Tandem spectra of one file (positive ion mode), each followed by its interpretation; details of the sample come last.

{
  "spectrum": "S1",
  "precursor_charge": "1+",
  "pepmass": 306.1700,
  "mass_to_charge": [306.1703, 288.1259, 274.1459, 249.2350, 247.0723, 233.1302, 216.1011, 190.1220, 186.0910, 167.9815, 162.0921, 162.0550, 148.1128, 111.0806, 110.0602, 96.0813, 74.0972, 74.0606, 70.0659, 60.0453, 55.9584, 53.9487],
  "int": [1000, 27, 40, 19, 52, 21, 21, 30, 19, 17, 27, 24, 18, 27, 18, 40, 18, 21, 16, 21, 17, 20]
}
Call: Best ion formula, uncertain: C17H24NO4+. Eluted at 1.2 min.

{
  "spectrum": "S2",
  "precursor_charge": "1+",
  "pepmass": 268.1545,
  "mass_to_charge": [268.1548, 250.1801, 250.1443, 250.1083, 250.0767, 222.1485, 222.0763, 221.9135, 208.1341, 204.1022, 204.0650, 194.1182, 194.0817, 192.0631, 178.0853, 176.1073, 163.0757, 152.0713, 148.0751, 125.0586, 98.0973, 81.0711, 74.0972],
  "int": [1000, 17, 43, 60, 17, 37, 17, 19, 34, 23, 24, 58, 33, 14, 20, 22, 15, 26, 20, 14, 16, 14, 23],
  "annotation": ["C14H22NO4+ precursor", "", "C14H20NO3+ (H2O lost)", "", "", "C13H20NO2+ (CH2O2 lost)", "", "", "C12H18NO2+ (C2H4O2 lost)", "C12H14NO2+ (C2H8O2 lost)", "", "C11H16NO2+ (C3H6O2 lost)", "C10H12NO3+ (C4H10O lost)", "", "", "C11H14NO+ (C3H8O3 lost)", "C10H11O2+", "C8H10NO2+", "", "", "C6H12N+", "C6H9+", "C4H12N+"]
}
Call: C14H22NO4+; most likely C14H21NO4 as [M+H]+. No structure assigned. Eluted at 1.2 min.
Candidates for C14H21NO4 [M+H]+, with the chance of each: 0.14 Aspersitin, CCC(C)C(=O)C1=C(N)C(C)(O)C(=O)C(C)=C1OC; 0.86 not listed

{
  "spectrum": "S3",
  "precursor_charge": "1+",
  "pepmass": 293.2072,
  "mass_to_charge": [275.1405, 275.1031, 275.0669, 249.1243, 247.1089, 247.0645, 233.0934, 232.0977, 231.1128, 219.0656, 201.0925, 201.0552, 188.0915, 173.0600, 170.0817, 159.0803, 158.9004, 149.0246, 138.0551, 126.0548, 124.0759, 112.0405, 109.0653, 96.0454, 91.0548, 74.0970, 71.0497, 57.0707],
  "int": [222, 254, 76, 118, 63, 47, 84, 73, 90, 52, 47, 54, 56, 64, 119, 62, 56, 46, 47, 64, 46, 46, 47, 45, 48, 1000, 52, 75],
  "annotation": ["", "", "", "", "", "", "", "", "", "", "", "", "", "", "", "C11H11O+", "", "", "C7H8NO2+", "C6H8NO2+", "C7H10NO+", "C5H6NO2+", "C7H9O+", "C5H6NO+", "C7H7+", "C4H12N+", "C4H7O+", "C4H9+"]
}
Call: Best ion formula, uncertain: C13H29N2O5+. This ion alone may not settle the call. Eluted at 1.2 min.

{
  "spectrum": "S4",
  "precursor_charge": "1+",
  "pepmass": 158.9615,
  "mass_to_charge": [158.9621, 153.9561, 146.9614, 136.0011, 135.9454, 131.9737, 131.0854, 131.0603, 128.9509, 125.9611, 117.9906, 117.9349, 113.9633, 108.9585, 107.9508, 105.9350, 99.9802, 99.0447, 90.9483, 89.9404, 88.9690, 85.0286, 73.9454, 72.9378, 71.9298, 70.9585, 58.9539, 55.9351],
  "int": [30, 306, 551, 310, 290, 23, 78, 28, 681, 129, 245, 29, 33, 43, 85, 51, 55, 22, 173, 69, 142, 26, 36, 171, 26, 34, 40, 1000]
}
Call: Reads as inorganic or metal-containing ion. Eluted at 1.2 min.

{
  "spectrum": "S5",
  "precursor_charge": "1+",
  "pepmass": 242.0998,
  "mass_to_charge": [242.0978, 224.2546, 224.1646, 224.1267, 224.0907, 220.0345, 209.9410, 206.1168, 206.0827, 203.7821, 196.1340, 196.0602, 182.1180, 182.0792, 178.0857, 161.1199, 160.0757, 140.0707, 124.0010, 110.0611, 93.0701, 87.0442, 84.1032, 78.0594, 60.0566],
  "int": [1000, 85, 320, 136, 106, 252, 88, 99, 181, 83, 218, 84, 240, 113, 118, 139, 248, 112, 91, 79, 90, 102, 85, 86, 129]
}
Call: Mass differences fit H2O to 224.0907, C2H4O2 to 182.0792. Fragments with one fitting formula: 87.0442 C4H7O2+. No confident formula. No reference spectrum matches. Eluted at 1.3 min.

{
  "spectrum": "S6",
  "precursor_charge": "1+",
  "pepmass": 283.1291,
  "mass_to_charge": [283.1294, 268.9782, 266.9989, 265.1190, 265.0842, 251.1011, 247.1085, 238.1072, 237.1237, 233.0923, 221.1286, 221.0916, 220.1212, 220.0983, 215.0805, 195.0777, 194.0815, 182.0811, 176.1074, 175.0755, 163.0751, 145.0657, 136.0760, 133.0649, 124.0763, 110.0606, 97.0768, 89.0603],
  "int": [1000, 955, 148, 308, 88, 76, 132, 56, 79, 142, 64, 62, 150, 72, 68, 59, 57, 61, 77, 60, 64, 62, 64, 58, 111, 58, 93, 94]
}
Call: Best ion formula, uncertain: C13H19N2O5+. Eluted at 1.3 min.

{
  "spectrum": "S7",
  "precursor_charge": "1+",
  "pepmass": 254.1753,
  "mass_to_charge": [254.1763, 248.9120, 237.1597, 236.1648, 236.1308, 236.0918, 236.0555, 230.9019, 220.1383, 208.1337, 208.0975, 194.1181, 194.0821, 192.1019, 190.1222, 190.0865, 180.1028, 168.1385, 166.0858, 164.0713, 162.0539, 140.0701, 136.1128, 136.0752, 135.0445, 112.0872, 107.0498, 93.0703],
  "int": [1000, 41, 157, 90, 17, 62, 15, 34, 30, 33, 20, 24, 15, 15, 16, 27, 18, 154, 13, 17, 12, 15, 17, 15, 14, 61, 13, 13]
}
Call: The ion is C14H24NO3+. This ion alone may not settle the call. Eluted at 1.3 min.

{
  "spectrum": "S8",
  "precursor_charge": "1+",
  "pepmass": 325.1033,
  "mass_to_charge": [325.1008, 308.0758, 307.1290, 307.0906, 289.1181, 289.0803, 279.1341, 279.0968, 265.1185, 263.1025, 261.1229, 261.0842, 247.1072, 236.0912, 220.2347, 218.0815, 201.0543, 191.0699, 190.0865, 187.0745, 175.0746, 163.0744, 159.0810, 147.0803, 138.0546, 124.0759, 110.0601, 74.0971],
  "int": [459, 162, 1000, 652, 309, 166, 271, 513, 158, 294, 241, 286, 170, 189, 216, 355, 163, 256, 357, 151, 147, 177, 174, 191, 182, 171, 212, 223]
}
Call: Best ion formula, uncertain: C14H17N2O7+. This scan alone may not settle the call. Eluted at 1.3 min.

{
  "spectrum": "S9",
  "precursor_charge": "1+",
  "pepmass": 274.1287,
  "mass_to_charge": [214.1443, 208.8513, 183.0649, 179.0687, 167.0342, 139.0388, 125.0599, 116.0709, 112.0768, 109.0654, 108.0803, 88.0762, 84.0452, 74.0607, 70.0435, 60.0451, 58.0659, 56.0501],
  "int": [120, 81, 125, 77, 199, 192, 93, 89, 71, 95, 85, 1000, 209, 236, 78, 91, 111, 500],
  "annotation": ["", "", "C9H11O4+ (C3H9NO2 lost)", "", "", "C7H7O3+", "C7H9O2+", "C5H10NO2+", "C6H10NO+", "C7H9O+", "C7H10N+", "C4H10NO+", "C4H6NO+", "C3H8NO+", "", "C2H6NO+", "C3H8N+", "C3H6N+"]
}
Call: Best ion formula, uncertain: C12H20NO6+. Eluted at 1.3 min.

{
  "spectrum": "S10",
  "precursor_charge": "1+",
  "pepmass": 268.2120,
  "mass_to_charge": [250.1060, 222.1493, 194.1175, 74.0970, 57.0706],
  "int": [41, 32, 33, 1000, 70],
  "annotation": ["", "", "", "", "C4H9+"]
}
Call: Best ion formula, uncertain: C12H30NO5+. Eluted at 1.3 min.

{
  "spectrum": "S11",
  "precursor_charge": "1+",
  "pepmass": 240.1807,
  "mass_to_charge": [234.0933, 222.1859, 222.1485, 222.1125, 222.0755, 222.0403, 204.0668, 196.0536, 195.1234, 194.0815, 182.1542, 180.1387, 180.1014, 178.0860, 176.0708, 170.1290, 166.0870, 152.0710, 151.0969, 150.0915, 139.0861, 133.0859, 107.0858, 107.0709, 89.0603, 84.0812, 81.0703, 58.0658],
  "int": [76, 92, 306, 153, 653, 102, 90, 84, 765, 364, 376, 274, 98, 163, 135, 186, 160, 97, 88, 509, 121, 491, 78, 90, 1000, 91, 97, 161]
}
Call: Best ion formula, uncertain: C10H26NO5+. Eluted at 1.3 min.

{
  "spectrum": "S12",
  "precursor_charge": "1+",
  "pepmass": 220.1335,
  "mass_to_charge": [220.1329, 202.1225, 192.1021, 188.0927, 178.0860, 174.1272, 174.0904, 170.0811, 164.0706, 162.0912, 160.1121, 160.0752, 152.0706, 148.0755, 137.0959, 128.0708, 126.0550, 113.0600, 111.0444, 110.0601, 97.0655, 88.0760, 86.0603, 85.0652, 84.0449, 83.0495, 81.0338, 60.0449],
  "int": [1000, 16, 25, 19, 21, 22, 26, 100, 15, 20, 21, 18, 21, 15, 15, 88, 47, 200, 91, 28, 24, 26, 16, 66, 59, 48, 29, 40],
  "annotation": ["C13H18NO2+ precursor", "C13H16NO+ (H2O lost)", "C11H14NO2+ (C2H4 lost)", "", "C10H12NO2+ (C3H6 lost)", "", "", "", "C9H10NO2+ (C4H8 lost)", "C10H12NO+ (C3H6O lost)", "C11H14N+ (C2H4O2 lost)", "C10H10NO+ (C3H8O lost)", "C8H10NO2+ (C5H8 lost)", "C9H10NO+ (C4H8O lost)", "C9H13O+ (C4H5NO lost)", "C6H10NO2+ (C7H8 lost)", "C6H8NO2+ (C7H10 lost)", "C6H9O2+", "C6H7O2+", "C6H8NO+", "C6H9O+", "C4H10NO+", "C4H8NO+", "C5H9O+", "C4H6NO+", "C5H7O+", "C5H5O+", "C2H6NO+"]
}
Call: C13H18NO2+; most likely C13H17NO2 as [M+H]+. No structure assigned. Eluted at 1.3 min.

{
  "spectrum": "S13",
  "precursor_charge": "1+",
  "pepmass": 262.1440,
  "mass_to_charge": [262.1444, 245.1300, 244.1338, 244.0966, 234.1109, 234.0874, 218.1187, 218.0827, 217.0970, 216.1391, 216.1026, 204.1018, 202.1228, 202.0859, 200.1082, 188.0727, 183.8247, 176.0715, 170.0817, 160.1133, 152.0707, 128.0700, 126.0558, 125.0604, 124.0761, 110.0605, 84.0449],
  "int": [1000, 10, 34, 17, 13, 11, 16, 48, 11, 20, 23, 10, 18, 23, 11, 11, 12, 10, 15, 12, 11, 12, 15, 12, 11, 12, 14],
  "annotation": ["C15H20NO3+ precursor", "", "C15H18NO2+ (H2O lost)", "", "", "", "C13H16NO2+ (C2H4O lost)", "C12H12NO3+ (C3H8 lost)", "", "C14H18NO+ (CH2O2 lost)", "C13H14NO2+ (C2H6O lost)", "C12H14NO2+ (C3H6O lost)", "C13H16NO+ (C2H4O2 lost)", "C12H12NO2+ (C3H8O lost)", "C13H14NO+ (C2H6O2 lost)", "", "", "C10H10NO2+ (C5H10O lost)", "C8H12NO3+ (C7H8 lost)", "C11H14N+", "C8H10NO2+", "C6H10NO2+", "C6H8NO2+", "C7H9O2+", "C7H10NO+", "C6H8NO+", "C4H6NO+"]
}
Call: C15H20NO3+; most likely C15H19NO3 as [M+H]+. No structure assigned. Eluted at 1.3 min.
Candidates for C15H19NO3 [M+H]+, with the chance of each: 0.38 CCN(CC)c1ccc2c(C)c(CO)c(=O)oc2c1; 0.07 7-(diethylamino)-4-(1-hydroxyethyl)chromen-2-one, CCN(CC)c1ccc2c(C(C)O)cc(=O)oc2c1; 0.55 not listed

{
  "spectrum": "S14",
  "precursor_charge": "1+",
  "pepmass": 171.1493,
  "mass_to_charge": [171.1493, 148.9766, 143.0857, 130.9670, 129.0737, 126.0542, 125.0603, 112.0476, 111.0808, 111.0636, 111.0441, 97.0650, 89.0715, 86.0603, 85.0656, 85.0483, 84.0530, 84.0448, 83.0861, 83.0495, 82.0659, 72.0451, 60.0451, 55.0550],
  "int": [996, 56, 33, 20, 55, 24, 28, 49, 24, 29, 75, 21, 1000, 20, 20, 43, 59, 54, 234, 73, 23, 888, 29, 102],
  "annotation": ["C9H19N2O+ precursor", "", "", "", "", "", "", "", "", "", "", "", "C3H9N2O+ (C6H10 lost)", "", "", "", "", "C4H6NO+ (C5H13N lost)", "C6H11+ (C3H8N2O lost)", "C5H7O+ (C4H12N2 lost)", "", "C3H6NO+ (C6H13N lost)", "", "C4H7+"]
}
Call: C9H19N2O+; most likely C9H18N2O as [M+H]+. No structure assigned. Eluted at 1.3 min.
Candidates for C9H18N2O [M+H]+, with the chance of each: 0.14 3-Cyclohexyl-1,1-dimethylurea, CN(C)C(=O)NC1CCCCC1; 0.86 not listed

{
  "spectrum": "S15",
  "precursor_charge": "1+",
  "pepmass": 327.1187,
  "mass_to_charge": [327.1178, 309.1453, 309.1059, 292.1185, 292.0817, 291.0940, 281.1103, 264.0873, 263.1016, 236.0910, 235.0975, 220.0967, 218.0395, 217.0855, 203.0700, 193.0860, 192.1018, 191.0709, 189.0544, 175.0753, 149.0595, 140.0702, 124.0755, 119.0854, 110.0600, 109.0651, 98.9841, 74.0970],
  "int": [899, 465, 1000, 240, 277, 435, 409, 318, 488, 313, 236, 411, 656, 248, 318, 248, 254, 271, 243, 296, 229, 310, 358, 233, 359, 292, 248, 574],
  "annotation": ["C14H19N2O7+ precursor", "", "", "", "C14H14NO6+ (H2O + NH3 lost)", "", "", "C13H14NO5+ (CH5NO2 lost)", "", "", "C13H15O4+ (CH4N2O3 lost)", "C12H14NO3+", "", "", "C12H11O3+", "C11H13O3+", "C11H14NO2+", "C11H11O3+", "C11H9O3+", "C11H11O2+", "C9H9O2+", "C7H10NO2+", "C7H10NO+", "C9H11+", "C6H8NO+", "C7H9O+", "", "C4H12N+"]
}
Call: Best ion formula, uncertain: C14H19N2O7+. Eluted at 1.4 min.
Candidates for C14H18N2O7 [M+H]+, with the chance of each: 0.20 Humilixanthin, O=C(O)C1=CC(=CC=NC(CCCO)C(=O)O)CC(C(=O)O)N1; 0.80 not listed

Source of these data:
Source given for the study: environmental samples
Instrument: Q Exactive HF
Preparation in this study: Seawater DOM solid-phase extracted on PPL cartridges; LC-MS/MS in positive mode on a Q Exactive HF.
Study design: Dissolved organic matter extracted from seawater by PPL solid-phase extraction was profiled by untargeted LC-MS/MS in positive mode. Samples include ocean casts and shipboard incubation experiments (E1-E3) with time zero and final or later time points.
Material: seawater dissolved organic matter
Extract: PPL solid-phase extraction
Setting: incubation experiment E1
Method: LC-MS/MS positive mode, Q Exactive HF
Title: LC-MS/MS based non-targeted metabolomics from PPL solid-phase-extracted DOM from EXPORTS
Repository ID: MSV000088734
